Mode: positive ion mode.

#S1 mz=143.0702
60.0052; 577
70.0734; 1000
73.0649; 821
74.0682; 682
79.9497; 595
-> Ion C7H11O3+, likely [M+H]+ of C7H10O3; structure open. Some main peaks are unassigned, so the spectrum may be mixed.

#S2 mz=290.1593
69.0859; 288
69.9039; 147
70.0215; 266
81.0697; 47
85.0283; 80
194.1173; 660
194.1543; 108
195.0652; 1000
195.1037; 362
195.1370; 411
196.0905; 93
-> Tentative composition C13H24NO6+.
Assigned peaks: 195.1370 C12H19O2+ (CH5NO4 lost); 195.0652 C10H11O4+ (C3H13NO2 lost); 194.1543 C12H20NO+ (CH4O5 lost); 194.1173 C11H16NO2+ (C2H8O4 lost); 85.0283 C4H5O2+; 81.0697 C6H9+

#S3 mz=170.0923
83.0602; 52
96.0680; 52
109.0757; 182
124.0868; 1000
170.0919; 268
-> [M+H]+ of C7H11N3O2, probably 1-Methyl-L-histidine, Cn1cnc(CC(N)C(=O)O)c1.
Assigned peaks: 170.0919 C7H12N3O2+ precursor; 124.0868 C6H10N3+ (CH2O2 lost); 109.0757 C6H9N2+ (CH3NO2 lost); 83.0602 C4H7N2+ (C3H5NO2 lost)
Chance of each structure for C7H11N3O2 [M+H]+: 79% 1-Methyl-L-histidine, Cn1cnc(CC(N)C(=O)O)c1; 4% 3-methylhistidine, Cn1cncc1CC(N)C(=O)O; 17% not listed

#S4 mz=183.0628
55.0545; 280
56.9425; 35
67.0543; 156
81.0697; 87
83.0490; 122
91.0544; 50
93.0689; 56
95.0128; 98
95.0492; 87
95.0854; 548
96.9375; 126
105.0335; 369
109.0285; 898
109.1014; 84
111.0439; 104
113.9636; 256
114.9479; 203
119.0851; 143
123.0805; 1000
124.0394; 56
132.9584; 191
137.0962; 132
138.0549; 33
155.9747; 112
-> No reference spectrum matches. No formula scored well. Small ions: 124.0394 C6H6NO2+, 111.0439 C6H7O2+, 109.0285 C6H5O2+, 83.0490 C5H7O+, 81.0697 C6H9+, 67.0543 C5H7+, 55.0545 C4H7+.

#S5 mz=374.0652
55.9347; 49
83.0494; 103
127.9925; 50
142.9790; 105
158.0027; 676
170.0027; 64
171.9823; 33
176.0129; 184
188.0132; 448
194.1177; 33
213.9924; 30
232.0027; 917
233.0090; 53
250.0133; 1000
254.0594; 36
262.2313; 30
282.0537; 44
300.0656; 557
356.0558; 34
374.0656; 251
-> Likely iron adduct ion: FeC14H22O8+.

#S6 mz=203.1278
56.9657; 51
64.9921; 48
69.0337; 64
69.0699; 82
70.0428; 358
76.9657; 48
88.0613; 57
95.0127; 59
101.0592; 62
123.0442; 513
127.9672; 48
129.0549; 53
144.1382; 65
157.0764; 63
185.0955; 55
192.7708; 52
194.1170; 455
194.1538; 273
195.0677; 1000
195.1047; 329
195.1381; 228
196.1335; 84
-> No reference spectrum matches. No formula scored well. Small ions: 157.0764 C10H9N2+, 129.0549 C6H9O3+, 69.0699 C5H9+, 69.0337 C4H5O+.

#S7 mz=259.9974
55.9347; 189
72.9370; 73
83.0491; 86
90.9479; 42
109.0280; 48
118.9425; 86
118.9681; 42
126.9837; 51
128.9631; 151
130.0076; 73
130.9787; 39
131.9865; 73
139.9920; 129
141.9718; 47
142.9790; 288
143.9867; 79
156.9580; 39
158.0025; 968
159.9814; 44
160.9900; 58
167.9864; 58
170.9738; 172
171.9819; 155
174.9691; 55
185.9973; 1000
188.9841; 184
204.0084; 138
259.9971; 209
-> Likely iron adduct ion: FeC8H12O6+.

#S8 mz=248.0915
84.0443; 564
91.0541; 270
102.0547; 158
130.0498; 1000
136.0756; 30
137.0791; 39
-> [M+H-H2O]+ of C13H15NO5; a weak lead is N-Phenylacetylglutamic acid, O=C(O)CCC(NC(=O)Cc1ccccc1)C(=O)O or something close to it.
Assigned peaks: 130.0498 C5H8NO3+; 102.0547 C4H8NO2+; 91.0541 C7H7+; 84.0443 C4H6NO+
Chance of each structure for C13H15NO5 [M+H-H2O]+: 44% N-Phenylacetylglutamic acid, O=C(O)CCC(NC(=O)Cc1ccccc1)C(=O)O; 56% not listed

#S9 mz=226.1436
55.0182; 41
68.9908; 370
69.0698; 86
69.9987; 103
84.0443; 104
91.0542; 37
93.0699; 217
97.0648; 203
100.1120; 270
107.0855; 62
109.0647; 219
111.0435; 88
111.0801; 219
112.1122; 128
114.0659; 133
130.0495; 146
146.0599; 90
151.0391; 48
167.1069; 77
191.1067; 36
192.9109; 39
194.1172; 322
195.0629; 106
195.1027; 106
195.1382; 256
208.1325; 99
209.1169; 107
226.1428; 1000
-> Ion C12H20NO3+, likely [M+H]+ of C12H19NO3; structure open.
Assigned peaks: 226.1428 C12H20NO3+ precursor; 209.1169 C12H17O3+ (NH3 lost); 208.1325 C12H18NO2+ (H2O lost); 194.1172 C11H16NO2+ (CH4O lost); 191.1067 C12H15O2+ (H2O + NH3 lost); 167.1069 C10H15O2+ (C2H5NO lost); 146.0599 C9H8NO+ (C3H12O2 lost); 130.0495 C5H8NO3+ (C7H12 lost); 112.1122 C7H14N+; 111.0801 C7H11O+; 111.0435 C6H7O2+; 109.0647 C7H9O+; 107.0855 C8H11+; 100.1120 C6H14N+; 97.0648 C6H9O+; 93.0699 C7H9+; 91.0542 C7H7+; 84.0443 C4H6NO+; 69.0698 C5H9+; 55.0182 C3H3O+

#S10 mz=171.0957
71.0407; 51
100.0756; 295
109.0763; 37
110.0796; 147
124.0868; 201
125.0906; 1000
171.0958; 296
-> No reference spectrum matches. No formula scored well. Precursor loses CH2O2 to 125.0906.

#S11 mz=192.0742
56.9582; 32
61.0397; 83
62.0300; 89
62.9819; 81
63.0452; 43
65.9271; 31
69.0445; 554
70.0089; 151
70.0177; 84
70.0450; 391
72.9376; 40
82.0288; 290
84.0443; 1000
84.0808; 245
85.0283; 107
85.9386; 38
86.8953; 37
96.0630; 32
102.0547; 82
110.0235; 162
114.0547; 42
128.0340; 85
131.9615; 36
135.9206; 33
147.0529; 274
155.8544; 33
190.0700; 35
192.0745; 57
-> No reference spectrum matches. No formula scored well. Precursor loses CH3NO to 147.0529. Small ions: 110.0235 C5H4NO2+, 102.0547 C4H8NO2+, 85.0283 C4H5O2+, 84.0808 C5H10N+, 84.0443 C4H6NO+, 82.0288 C4H4NO+, 69.0445 C3H5N2+. Possible markers: 84.0808 (lysine or pipecolate immonium), 84.0443 (glutamate or glutamine fragment).

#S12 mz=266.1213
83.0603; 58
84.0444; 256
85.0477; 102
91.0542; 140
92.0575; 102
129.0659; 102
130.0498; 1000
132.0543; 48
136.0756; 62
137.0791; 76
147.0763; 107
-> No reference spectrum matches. No formula scored well. Small ions: 147.0763 C5H11N2O3+, 136.0756 C8H10NO+, 129.0659 C5H9N2O2+, 91.0542 C7H7+, 84.0444 C4H6NO+, 83.0603 C4H7N2+. Possible markers: 84.0444 (glutamate or glutamine fragment).

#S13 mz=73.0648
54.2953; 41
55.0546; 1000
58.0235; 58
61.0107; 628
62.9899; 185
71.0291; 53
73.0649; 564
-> Ion C4H9O+, likely [M+H]+ of C4H8O; structure open.
Assigned peaks: 73.0649 C4H9O+ precursor; 55.0546 C4H7+ (H2O lost)
Chance of each structure for C4H8O [M+H]+: 19% 2-methylpropanal, CC(C)C=O; 12% Butanone, CCC(C)=O; 7% 3-Buten-1-ol, C=CCCO; 62% not listed

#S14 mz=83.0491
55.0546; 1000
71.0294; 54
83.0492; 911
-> Ion C5H7O+, likely [M+H]+ of C5H6O; structure open.
Assigned peaks: 83.0492 C5H7O+ precursor; 55.0546 C4H7+ (CO lost)

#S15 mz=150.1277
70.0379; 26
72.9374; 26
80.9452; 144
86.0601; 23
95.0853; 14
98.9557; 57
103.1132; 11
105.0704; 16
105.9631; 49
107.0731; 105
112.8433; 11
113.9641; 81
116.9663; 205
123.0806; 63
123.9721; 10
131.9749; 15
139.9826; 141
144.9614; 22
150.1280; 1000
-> Tentative composition C10H16N+.

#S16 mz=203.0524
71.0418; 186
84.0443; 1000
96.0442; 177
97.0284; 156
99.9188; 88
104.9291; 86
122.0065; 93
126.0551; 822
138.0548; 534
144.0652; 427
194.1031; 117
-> Tentative composition C6H12NaO6+. This spectrum alone may not be enough to confirm it. Some main peaks are unassigned, so the spectrum may be mixed.

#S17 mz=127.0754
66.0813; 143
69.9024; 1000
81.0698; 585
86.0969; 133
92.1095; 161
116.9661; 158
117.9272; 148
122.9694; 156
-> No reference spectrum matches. No formula scored well. Precursor loses CH2O2 to 81.0698. Small ions: 81.0698 C6H9+.

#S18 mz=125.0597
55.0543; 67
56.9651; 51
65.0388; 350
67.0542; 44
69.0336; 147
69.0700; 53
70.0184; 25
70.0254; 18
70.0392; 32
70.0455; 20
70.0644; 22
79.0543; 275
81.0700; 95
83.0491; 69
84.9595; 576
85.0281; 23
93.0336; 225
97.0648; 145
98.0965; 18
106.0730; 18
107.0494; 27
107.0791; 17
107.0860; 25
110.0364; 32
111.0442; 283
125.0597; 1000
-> Ion C7H9O2+, likely [M+H]+ of C7H8O2; structure open.
Assigned peaks: 125.0597 C7H9O2+ precursor; 111.0442 C6H7O2+ (CH2 lost); 107.0494 C7H7O+ (H2O lost); 97.0648 C6H9O+ (CO lost); 93.0336 C6H5O+ (CH4O lost); 85.0281 C4H5O2+ (C3H4 lost); 83.0491 C5H7O+ (C2H2O lost); 81.0700 C6H9+ (CO2 lost); 79.0543 C6H7+ (CH2O2 lost); 69.0700 C5H9+ (C2O2 lost); 69.0336 C4H5O+ (C3H4O lost); 67.0542 C5H7+ (C2H2O2 lost); 65.0388 C5H5+ (C2H4O2 lost); 55.0543 C4H7+ (C3H2O2 lost)
Chance of each structure for C7H8O2 [M+H]+: 11% Guaiacol, COc1ccccc1O; 5% 3-methoxyphenol, COc1cccc(O)c1; 4% 4-Methoxyphenol, COc1ccc(O)cc1; 3% Methylhydroquinone, Cc1cc(O)ccc1O; 77% not listed

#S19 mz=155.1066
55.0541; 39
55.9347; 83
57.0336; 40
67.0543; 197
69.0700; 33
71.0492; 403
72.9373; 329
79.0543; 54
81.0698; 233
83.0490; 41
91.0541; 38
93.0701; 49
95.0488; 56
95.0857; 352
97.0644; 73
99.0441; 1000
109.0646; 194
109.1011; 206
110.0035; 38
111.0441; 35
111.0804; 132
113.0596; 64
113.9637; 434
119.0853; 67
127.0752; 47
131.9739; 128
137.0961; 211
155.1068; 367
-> Ion C9H15O2+, likely [M+H]+ of C9H14O2; structure open.
Assigned peaks: 155.1068 C9H15O2+ precursor; 137.0961 C9H13O+ (H2O lost); 127.0752 C7H11O2+ (C2H4 lost); 119.0853 C9H11+ (2 H2O lost); 113.0596 C6H9O2+ (C3H6 lost); 111.0804 C7H11O+ (C2H4O lost); 109.1011 C8H13+ (CH2O2 lost); 109.0646 C7H9O+ (C2H6O lost); 99.0441 C5H7O2+ (C4H8 lost); 97.0644 C6H9O+ (C3H6O lost); 95.0857 C7H11+ (C2H4O2 lost); 95.0488 C6H7O+ (C3H8O lost); 93.0701 C7H9+ (C2H6O2 lost); 83.0490 C5H7O+ (C4H8O lost); 81.0698 C6H9+ (C3H6O2 lost); 79.0543 C6H7+ (C3H8O2 lost); 71.0492 C4H7O+ (C5H8O lost); 67.0543 C5H7+ (C4H8O2 lost); 57.0336 C3H5O+ (C6H10O lost)
